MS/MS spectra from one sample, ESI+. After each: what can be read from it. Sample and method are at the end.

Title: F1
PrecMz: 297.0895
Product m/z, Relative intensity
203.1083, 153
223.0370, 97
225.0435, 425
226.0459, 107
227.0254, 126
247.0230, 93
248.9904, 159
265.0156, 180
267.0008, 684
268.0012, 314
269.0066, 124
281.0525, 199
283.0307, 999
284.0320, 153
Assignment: Reads as siloxane background ion. tR 10.0 min.

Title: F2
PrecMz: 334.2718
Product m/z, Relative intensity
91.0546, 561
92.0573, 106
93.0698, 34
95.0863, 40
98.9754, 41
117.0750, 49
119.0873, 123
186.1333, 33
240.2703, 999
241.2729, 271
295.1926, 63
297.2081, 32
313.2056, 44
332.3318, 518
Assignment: Ion formula probably C21H36NO2+. tR 8.8 min.

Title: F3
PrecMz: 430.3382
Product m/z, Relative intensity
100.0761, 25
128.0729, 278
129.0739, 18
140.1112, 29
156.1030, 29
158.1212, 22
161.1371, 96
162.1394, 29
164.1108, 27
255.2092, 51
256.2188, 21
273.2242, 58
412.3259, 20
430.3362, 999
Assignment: C27H44NO3+; most likely C27H43NO3 as [M+H]+. No structure assigned. tR 3.0 min.

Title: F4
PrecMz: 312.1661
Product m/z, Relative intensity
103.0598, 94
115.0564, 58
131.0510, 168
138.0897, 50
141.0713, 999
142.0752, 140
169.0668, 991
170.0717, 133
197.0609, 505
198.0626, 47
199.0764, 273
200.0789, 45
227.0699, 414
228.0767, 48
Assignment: Ion formula probably C16H26NO3S+. tR 6.1 min.
Assigned peaks: 199.0764 = C10H15O2S+ | 197.0609 = C10H13O2S+ | 169.0668 = C9H13OS+ | 138.0897 = C8H12NO+ | 115.0564 = C6H11S+

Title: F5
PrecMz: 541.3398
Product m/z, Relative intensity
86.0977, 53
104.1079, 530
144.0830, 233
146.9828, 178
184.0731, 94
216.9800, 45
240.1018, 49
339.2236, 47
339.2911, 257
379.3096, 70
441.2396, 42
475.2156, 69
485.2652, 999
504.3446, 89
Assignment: Ion formula probably C30H45N4O5+. This spectrum alone may not be enough to confirm it. Some main peaks are unassigned, so the spectrum may be mixed. tR 7.5 min.

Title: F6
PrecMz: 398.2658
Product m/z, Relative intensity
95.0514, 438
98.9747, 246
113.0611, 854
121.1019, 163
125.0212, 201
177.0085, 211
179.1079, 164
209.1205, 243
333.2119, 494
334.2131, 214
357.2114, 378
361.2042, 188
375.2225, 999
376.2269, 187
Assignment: Ion formula probably C23H37NNaO3+. This ion alone may not settle the call. Some main peaks are unassigned, so the spectrum may be mixed. tR 10.4 min.

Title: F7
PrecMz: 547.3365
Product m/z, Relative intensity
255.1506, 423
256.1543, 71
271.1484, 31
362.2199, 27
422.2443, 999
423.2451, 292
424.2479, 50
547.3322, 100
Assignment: C32H43N4O4+; most likely C32H42N4O4 as [M+H]+. No structure assigned. tR 4.6 min.
Assigned peaks: 547.3322 = C32H43N4O4+ (precursor) | 255.1506 = C16H19N2O+

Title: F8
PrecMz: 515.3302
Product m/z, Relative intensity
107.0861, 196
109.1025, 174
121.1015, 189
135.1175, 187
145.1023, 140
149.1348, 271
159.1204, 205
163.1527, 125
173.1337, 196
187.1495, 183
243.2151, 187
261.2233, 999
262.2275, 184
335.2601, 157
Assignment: Ion formula probably C29H48NaO6+. A better scan would help confirm this. tR 5.7 min.
Assigned peaks: 335.2601 = C21H35O3+ | 261.2233 = C18H29O+ | 187.1495 = C14H19+ | 173.1337 = C13H17+ | 145.1023 = C11H13+ | 135.1175 = C10H15+ | 121.1015 = C9H13+ | 109.1025 = C8H13+ | 107.0861 = C8H11+

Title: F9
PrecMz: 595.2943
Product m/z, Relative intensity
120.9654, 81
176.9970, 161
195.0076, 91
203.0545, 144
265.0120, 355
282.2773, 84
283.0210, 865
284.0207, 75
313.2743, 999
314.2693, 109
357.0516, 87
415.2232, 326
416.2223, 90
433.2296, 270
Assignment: Likely the lipid LPI 16:0 (C25H49O12P, [M+Na]+). tR 6.4 min.
Assigned peaks: 415.2232 = C19H37NaO6P+ | 357.0516 = C9H19NaO11P+ | 313.2743 = C19H37O3+

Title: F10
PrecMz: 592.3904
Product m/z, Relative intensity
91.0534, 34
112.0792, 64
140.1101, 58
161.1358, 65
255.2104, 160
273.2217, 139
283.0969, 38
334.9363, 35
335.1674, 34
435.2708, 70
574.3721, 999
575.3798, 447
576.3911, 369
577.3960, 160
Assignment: Ion formula probably C33H54NO8+. tR 1.3 min.
Assigned peaks: 574.3721 = C33H52NO7+ loss of H2O | 435.2708 = C25H39O6+ | 273.2217 = C19H29O+ | 255.2104 = C19H27+

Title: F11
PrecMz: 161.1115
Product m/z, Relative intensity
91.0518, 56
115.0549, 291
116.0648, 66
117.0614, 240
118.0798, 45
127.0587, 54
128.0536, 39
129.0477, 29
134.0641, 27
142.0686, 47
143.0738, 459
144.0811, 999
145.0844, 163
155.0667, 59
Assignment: Ion formula probably C7H17N2S+. This ion alone may not settle the call. tR 0.7 min.

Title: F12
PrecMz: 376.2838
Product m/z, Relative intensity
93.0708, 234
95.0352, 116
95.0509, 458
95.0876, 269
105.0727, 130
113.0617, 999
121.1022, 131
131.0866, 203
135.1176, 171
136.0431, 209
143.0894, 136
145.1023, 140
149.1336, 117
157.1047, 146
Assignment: Ion formula probably C23H38NO3+. Some main peaks are unassigned, so the spectrum may be mixed. tR 10.4 min.

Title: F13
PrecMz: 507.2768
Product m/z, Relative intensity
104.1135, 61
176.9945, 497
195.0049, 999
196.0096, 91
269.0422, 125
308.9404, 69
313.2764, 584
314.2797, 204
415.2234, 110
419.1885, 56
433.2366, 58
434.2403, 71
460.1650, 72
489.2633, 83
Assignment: Likely the lipid LPG 16:0 (C22H45O9P, [M+Na]+). tR 7.1 min.
Assigned peaks: 489.2633 = C22H43NaO8P+ loss of H2O | 313.2764 = C19H37O3+

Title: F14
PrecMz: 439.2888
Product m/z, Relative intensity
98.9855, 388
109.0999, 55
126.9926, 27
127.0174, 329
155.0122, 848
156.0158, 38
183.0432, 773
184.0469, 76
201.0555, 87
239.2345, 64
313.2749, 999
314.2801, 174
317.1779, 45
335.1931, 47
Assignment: Tentatively CCCCCCCCCCCCCCCC(=O)OCC(O)COP(=O)(O)OCC or a related isomer (C21H43O7P, [M+H]+). tR 8.8 min.

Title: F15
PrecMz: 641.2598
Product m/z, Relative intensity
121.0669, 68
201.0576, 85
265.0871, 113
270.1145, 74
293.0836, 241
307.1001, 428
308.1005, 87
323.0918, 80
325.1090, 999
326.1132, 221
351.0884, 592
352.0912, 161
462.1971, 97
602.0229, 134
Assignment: C35H37N4O8+; most likely C35H36N4O8 as [M+H]+. No structure assigned. tR 3.4 min.
Assigned peaks: 265.0871 = C17H13O3+

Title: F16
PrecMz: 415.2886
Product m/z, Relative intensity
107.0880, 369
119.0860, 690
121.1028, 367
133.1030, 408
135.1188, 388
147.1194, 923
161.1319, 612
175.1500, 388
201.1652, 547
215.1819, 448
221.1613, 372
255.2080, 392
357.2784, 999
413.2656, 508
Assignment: Ion formula probably C26H39O4+. May be an in-source fragment. tR 6.1 min.
Assigned peaks: 357.2784 = C24H37O2+ loss of C2H2O2 | 255.2080 = C19H27+ | 201.1652 = C15H21+ | 175.1500 = C13H19+ | 161.1319 = C12H17+ | 133.1030 = C10H13+ | 121.1028 = C9H13+ | 119.0860 = C9H11+

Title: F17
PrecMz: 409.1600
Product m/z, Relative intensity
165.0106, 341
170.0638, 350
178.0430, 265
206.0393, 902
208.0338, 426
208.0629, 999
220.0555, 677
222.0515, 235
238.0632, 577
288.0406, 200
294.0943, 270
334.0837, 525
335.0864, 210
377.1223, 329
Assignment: Reads as metal adduct ion. tR 3.7 min.

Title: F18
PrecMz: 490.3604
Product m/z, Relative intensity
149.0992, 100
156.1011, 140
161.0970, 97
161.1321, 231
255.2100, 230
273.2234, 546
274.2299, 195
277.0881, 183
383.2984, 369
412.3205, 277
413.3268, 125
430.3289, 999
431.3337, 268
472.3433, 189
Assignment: Ion formula probably C30H49O5+. The selected precursor is its M+1 isotope peak. tR 3.8 min.

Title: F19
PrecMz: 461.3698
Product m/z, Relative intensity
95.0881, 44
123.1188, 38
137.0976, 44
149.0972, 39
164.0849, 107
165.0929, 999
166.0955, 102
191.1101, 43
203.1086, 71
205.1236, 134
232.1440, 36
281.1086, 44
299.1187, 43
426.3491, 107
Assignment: Ion formula probably C28H49N2O3+. tR 9.0 min.
Assigned peaks: 205.1236 = C13H17O2+ | 203.1086 = C13H15O2+ | 165.0929 = C10H13O2+ | 137.0976 = C9H13O+

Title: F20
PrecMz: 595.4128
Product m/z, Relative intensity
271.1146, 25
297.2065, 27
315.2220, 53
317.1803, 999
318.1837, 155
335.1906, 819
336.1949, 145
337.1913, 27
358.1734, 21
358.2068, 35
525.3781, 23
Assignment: Ion formula probably C36H60KO4+. This ion alone may not settle the call. Some main peaks are unassigned, so the spectrum may be mixed. tR 9.8 min.

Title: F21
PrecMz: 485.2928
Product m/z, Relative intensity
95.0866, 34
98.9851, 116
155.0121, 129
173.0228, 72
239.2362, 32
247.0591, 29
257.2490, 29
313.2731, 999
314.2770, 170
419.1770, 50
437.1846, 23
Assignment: A weak lead: LPG 16:0, C22H45O9P, [M+H]+. This ion alone may not settle the call. tR 7.1 min.
Assigned peaks: 313.2731 = C19H37O3+ | 98.9851 = H4O4P+

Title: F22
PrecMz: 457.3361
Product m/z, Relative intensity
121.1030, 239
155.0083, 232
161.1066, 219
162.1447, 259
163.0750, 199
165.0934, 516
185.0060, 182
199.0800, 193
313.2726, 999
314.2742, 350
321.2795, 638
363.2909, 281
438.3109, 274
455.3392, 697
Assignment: Ion formula probably C29H45O4+. A better scan would help confirm this. tR 8.7 min.

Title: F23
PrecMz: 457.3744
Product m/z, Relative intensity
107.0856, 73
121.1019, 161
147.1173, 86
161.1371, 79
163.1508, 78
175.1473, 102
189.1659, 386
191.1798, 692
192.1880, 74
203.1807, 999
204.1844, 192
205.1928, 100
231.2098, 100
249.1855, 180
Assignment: Tentatively Oleanolic acid, CC1(C)CCC2(C(=O)O)CCC3(C)C(=CCC4C5(C)CCC(O)C(C)(C)C5CCC43C)C2C1 or a related isomer (C30H48O3, [M+H]+). Likely class: Prenol lipids. tR 9.9 min.
Structure candidates for C30H48O3 [M+H]+, most likely first: Oleanolic acid, CC1(C)CCC2(C(=O)O)CCC3(C)C(=CCC4C5(C)CCC(O)C(C)(C)C5CCC43C)C2C1, p=11% | Ursolic acid, CC1CCC2(C(=O)O)CCC3(C)C(=CCC4C5(C)CCC(O)C(C)(C)C5CCC43C)C2C1C, p=11% | Katonic acid, CC1(C(=O)O)CCC2(C)CCC3(C)C(=CCC4C5(C)CCC(O)C(C)(C)C5CCC43C)C2C1, p=7% | Ursolic acid (Malol), CC1CC(C(=O)O)C2CCC3(C)C(=CCC4C5(C)CCC(O)C(C)(C)C5CCC43C)C2C1C, p=5% | Oleanolic Acid (Caryophyllin), CC1(C)CC(C(=O)O)C2CCC3(C)C(=CCC4C5(C)CCC(O)C(C)(C)C5CCC43C)C2C1, p=5% | other, p=61%
Assigned peaks: 249.1855 = C16H25O2+ | 231.2098 = C17H27+ | 205.1928 = C15H25+ | 203.1807 = C15H23+ | 191.1798 = C14H23+ | 175.1473 = C13H19+ | 147.1173 = C11H15+ | 121.1019 = C9H13+ | 107.0856 = C8H11+

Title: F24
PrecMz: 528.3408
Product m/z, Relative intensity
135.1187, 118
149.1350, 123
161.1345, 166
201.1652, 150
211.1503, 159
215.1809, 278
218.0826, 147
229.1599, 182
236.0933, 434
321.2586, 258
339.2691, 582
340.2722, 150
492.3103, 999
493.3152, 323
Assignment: Ion formula probably C26H52NNaO6P+. This ion alone may not settle the call. tR 6.4 min.
Assigned peaks: 229.1599 = C16H21O+ | 215.1809 = C16H23+ | 211.1503 = C16H19+ | 201.1652 = C15H21+

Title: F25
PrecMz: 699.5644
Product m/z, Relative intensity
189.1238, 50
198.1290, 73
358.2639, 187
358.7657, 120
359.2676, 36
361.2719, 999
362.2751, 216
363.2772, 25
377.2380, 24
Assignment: Ion formula probably C42H76NaO6+. tR 9.5 min.
Assigned peaks: 189.1238 = C11H18NaO+

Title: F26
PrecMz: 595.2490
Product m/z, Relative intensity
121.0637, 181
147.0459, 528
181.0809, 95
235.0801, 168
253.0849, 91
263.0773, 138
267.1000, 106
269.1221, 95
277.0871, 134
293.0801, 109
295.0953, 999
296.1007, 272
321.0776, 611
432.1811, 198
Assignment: Ion formula probably C35H35N2O7+. A better scan would help confirm this. tR 4.0 min.
Structure candidates for C35H34N2O7 [M+H]+, most likely first: COc1cc(C2Oc3ccc(C=CC(=O)NCCc4ccc(O)cc4)cc3C2C(=O)NCCc2ccc(O)cc2)ccc1O, p=39% | other, p=61%
Assigned peaks: 432.1811 = C26H26NO5+ | 321.0776 = C19H13O5+ | 277.0871 = C18H13O3+ | 253.0849 = C16H13O3+ | 235.0801 = C9H15O7+ | 181.0809 = C5H13N2O5+ | 121.0637 = C8H9O+

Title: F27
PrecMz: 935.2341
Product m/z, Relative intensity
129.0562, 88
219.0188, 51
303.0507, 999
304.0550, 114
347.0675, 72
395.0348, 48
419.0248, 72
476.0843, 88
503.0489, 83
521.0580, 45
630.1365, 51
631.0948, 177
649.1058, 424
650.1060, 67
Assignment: Ion formula probably C38H47O27+. tR 1.0 min.
Assigned peaks: 631.0948 = C21H27O22+ | 419.0248 = C18H11O12+ | 303.0507 = C15H11O7+ | 129.0562 = C6H9O3+

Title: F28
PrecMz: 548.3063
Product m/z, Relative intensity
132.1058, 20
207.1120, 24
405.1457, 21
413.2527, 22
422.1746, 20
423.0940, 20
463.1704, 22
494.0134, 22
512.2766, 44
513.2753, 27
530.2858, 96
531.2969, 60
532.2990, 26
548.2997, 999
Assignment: [M+H]+ of C33H41NO6; best candidate, uncertain: Prostaglandin E2 p-benzamidophenyl ester, CCCCCC(O)C=CC1C(O)CC(=O)C1CC=CCCCC(=O)Oc1ccc(NC(=O)c2ccccc2)cc1. A better scan would help confirm this. tR 5.8 min.
Structure candidates for C33H41NO6 [M+H]+, most likely first: Prostaglandin E2 p-benzamidophenyl ester, CCCCCC(O)C=CC1C(O)CC(=O)C1CC=CCCCC(=O)Oc1ccc(NC(=O)c2ccccc2)cc1, p=66% | other, p=34%
Assigned peaks: 548.2997 = C33H42NO6+ (precursor) | 530.2858 = C33H40NO5+ loss of H2O | 512.2766 = C33H38NO4+ loss of 2 H2O

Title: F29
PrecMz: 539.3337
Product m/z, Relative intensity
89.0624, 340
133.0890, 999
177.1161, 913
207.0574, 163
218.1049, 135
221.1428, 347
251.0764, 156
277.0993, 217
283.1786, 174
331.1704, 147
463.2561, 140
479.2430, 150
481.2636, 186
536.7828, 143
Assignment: Ion formula probably C31H48NaO6+. This ion alone may not settle the call. Some main peaks are unassigned, so the spectrum may be mixed. tR 3.2 min.

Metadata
Organism or sample type: Homo sapiens and Solanum lycopersicum mixture
Acquired on: maXis
Serum percent: 0
Extract: 70/30 methanol/water, SPE Oasis HLB
Material: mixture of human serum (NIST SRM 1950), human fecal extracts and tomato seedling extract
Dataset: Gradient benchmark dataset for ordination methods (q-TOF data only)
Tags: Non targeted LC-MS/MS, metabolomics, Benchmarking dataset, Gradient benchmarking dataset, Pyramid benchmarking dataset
